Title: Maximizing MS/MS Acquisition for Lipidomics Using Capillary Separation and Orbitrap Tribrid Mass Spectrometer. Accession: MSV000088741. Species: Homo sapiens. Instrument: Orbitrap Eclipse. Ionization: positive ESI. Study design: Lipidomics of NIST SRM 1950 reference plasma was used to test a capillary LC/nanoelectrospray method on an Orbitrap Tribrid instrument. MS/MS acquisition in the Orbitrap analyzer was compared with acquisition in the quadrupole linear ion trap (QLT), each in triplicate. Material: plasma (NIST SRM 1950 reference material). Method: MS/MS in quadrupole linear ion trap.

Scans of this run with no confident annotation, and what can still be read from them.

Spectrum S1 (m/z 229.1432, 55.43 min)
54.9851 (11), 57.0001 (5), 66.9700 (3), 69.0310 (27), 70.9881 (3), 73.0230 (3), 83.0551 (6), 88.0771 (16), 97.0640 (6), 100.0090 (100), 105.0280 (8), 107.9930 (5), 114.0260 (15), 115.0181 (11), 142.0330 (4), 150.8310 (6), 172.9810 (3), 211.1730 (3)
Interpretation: Tentative composition C12H21O4+. This ion alone may not settle the call. Much of the strong signal is not assigned to this ion.

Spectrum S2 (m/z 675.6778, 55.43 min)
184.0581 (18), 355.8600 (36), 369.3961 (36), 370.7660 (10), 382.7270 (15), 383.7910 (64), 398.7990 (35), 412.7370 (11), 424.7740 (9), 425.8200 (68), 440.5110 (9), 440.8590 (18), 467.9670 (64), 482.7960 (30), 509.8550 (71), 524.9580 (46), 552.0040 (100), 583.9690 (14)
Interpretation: Likely inorganic or metal-containing ion.

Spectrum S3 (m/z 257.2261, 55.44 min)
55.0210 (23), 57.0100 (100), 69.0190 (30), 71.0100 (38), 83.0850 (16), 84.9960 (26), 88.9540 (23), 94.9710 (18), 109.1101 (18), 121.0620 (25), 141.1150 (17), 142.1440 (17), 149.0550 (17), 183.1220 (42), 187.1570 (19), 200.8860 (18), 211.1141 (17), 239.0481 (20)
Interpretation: No confident match or formula.

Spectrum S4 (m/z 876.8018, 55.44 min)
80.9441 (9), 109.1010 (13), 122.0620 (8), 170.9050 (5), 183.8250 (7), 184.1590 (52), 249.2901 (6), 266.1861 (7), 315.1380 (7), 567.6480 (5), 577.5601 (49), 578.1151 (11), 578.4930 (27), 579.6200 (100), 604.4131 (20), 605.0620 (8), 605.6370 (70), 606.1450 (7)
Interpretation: Tentative composition C55H106NO6+.

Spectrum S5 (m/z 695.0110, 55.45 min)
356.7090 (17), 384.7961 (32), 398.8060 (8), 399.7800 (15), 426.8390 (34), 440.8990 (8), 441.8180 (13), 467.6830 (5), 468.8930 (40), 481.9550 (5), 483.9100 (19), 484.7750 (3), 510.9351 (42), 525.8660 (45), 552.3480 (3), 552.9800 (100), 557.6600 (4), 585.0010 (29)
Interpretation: Likely inorganic or metal-containing ion.

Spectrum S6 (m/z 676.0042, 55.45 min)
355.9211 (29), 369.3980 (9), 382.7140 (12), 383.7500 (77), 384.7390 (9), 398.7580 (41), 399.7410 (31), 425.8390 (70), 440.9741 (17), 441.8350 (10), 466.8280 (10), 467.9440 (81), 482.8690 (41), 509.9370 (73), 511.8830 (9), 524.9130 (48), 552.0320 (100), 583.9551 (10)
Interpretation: Likely inorganic or metal-containing ion.

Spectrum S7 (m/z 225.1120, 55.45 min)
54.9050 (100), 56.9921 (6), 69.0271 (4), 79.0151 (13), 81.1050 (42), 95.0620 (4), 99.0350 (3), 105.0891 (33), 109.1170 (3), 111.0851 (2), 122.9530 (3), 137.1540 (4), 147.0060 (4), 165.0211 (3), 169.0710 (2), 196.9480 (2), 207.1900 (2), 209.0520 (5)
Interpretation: The ion is C12H17O4+. This scan alone may not settle the call.

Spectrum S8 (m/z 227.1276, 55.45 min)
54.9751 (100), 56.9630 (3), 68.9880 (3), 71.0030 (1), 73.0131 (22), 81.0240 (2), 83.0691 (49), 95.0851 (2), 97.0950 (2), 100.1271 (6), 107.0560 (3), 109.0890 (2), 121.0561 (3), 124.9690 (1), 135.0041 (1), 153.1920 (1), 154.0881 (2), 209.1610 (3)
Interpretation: The ion is C12H19O4+. This scan alone may not settle the call. Much of the strong signal is not assigned to this ion.

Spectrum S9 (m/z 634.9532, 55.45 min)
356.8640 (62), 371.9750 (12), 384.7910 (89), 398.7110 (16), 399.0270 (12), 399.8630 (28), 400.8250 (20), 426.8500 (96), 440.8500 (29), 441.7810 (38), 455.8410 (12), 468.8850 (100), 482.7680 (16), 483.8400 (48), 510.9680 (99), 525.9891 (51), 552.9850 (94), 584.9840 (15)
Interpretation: Likely inorganic or metal-containing ion.

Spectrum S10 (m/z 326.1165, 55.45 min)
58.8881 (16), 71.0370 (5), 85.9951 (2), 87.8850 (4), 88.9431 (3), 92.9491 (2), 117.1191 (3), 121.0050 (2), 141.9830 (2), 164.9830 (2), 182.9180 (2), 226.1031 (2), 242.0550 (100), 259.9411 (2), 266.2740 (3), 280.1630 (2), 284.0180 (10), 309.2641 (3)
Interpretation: Tentative composition C14H20N3O4S+. This scan alone may not settle the call. Much of the strong signal is not assigned to this ion.

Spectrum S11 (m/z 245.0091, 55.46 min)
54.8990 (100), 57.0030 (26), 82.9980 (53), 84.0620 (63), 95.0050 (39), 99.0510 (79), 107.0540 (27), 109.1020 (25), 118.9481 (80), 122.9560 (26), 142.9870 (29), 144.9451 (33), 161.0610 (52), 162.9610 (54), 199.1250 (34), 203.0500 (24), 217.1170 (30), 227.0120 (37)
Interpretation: Unknown.

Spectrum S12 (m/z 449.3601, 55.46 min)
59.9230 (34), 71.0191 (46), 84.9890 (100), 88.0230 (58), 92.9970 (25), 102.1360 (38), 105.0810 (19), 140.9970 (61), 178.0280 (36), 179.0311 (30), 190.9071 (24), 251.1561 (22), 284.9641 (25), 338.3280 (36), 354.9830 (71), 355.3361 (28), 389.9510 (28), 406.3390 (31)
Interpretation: Tentative composition C26H50NaO4+. This ion alone may not settle the call. Much of the strong signal is not assigned to this ion.

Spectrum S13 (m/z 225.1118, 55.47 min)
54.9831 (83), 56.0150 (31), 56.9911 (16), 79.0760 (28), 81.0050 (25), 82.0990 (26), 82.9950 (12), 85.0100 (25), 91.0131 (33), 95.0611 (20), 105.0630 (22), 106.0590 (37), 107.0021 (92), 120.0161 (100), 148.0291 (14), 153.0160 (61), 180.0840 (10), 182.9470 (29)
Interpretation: The ion is C12H17O4+. This scan alone may not settle the call. Much of the strong signal is not assigned to this ion.

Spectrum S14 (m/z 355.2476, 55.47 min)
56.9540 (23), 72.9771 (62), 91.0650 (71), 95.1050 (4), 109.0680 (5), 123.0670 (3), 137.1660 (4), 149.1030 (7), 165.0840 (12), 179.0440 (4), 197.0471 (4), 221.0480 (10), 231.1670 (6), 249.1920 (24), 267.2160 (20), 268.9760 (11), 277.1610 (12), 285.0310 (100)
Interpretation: Likely siloxane background ion. This scan alone may not settle the call.

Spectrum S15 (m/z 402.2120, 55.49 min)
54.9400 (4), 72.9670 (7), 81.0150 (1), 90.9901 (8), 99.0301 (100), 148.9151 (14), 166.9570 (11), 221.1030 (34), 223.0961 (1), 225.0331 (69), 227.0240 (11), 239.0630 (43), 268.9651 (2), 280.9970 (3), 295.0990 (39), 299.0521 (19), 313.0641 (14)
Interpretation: Likely siloxane background ion. This scan alone may not settle the call.

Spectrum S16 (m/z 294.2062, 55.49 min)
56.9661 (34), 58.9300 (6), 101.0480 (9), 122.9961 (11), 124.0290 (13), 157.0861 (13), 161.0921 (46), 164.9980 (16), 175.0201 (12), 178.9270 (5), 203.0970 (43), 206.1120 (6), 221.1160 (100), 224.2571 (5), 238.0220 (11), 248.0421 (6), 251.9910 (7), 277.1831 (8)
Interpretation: The ion is C17H28NO3+. Much of the strong signal is not assigned to this ion.

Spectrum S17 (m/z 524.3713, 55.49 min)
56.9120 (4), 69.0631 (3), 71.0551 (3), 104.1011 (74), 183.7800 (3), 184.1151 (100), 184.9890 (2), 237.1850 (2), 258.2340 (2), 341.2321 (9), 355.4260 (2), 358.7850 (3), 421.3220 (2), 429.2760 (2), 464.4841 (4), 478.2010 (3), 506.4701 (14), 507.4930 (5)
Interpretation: Tentative composition C26H55NO7P+. Much of the strong signal is not assigned to this ion.

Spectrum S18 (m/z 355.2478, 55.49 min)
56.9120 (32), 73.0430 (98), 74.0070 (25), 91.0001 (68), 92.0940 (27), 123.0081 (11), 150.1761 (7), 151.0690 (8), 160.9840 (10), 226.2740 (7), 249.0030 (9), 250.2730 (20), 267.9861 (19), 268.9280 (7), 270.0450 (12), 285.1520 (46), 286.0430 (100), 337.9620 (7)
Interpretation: Likely siloxane background ion. This scan alone may not settle the call.

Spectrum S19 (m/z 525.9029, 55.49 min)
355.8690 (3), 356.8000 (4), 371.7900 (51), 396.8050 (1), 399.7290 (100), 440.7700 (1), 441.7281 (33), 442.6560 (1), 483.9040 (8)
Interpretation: Likely inorganic or metal-containing ion. This scan alone may not settle the call.

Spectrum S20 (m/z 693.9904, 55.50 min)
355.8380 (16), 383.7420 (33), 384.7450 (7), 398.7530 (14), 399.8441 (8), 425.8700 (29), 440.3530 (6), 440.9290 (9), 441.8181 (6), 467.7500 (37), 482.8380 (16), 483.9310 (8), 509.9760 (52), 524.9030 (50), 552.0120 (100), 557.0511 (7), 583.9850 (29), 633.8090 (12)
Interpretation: Likely inorganic or metal-containing ion.

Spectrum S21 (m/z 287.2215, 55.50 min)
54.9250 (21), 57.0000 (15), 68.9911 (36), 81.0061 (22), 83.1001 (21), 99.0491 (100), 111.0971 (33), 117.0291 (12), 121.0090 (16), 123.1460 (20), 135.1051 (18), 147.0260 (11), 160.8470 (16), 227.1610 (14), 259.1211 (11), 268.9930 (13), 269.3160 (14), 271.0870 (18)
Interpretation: Tentative composition C16H31O4+. This scan alone may not settle the call. Much of the strong signal is not assigned to this ion.

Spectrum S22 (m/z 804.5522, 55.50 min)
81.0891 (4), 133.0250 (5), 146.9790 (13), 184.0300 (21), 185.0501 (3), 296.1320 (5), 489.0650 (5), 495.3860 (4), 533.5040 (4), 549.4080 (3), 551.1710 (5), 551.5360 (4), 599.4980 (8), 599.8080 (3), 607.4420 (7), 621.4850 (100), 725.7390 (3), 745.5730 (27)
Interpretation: Tentative composition C44H80NNaO8P+.
Peak assignments: 133.0250: C6H6NaO2+; 599.4980: C37H68NaO4+

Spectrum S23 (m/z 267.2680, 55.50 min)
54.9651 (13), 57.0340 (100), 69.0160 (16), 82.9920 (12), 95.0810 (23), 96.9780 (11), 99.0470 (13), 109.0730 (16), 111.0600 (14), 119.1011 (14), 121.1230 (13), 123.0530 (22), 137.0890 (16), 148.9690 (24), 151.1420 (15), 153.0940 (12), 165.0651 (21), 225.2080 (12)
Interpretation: Tentative composition C18H35O+. Much of the strong signal is not assigned to this ion.

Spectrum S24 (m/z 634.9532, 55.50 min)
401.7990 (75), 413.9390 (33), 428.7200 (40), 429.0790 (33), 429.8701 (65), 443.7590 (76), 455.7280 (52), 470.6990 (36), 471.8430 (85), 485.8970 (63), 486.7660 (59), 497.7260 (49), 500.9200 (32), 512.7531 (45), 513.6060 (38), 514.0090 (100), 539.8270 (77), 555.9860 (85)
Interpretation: Likely inorganic or metal-containing ion.

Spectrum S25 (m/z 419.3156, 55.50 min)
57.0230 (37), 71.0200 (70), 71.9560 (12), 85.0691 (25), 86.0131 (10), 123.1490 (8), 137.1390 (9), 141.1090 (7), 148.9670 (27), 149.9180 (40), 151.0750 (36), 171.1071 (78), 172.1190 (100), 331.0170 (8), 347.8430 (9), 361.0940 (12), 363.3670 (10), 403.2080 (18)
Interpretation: Tentative composition C26H43O4+. Much of the strong signal is not assigned to this ion.
